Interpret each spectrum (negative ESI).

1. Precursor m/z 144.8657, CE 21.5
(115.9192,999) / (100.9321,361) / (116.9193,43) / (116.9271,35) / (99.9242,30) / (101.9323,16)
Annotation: Reads as inorganic or metal-containing ion. (p = 0.80) The spectrum may be mixed. RT = 0.5 min

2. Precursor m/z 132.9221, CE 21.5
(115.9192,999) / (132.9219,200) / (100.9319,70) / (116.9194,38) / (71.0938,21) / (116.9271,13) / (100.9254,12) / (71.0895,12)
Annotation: Reads as inorganic or metal-containing ion. A better scan would help confirm this. (p = 0.78). RT = 0.5 min

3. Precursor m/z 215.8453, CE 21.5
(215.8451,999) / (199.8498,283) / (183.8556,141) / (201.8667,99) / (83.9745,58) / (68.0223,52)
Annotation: Reads as inorganic or metal-containing ion. (p = 0.65). RT = 0.5 min

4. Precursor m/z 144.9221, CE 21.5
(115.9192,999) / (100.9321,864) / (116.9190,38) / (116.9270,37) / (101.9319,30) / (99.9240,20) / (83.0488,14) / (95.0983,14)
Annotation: Reads as inorganic or metal-containing ion. (p = 0.80). RT = 0.5 min

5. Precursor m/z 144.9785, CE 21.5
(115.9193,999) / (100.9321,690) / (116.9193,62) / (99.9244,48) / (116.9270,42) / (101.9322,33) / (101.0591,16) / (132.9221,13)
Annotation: Reads as inorganic or metal-containing ion. (p = 0.80) The spectrum may be mixed. RT = 0.5 min

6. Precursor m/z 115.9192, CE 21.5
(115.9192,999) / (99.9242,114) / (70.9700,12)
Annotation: Reads as inorganic or metal-containing ion. A better scan would help confirm this. (p = 0.78). RT = 0.5 min

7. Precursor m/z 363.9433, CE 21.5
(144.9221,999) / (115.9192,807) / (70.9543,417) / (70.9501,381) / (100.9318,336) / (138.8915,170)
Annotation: Reads as inorganic or metal-containing ion. (p = 0.80). RT = 0.5 min

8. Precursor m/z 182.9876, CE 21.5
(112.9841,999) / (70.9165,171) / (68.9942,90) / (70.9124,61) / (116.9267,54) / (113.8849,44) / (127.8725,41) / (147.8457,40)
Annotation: Reads as inorganic or metal-containing ion. (p = 0.80). RT = 0.5 min

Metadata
Organism: Solanum lycopersicum
Instrument: Thermo Q Exactive Plus Orbitrap
Sample: method: C30 reversed phase, negative mode; material: roots; strain: Moneymaker; treatment: control (no waterlogging); extract: isopropanol/chloroform/methanol lipid extraction; chromatography: Reversed phase; Thermo Accucore C30 (150 x 2.1mm,2.6um)
Data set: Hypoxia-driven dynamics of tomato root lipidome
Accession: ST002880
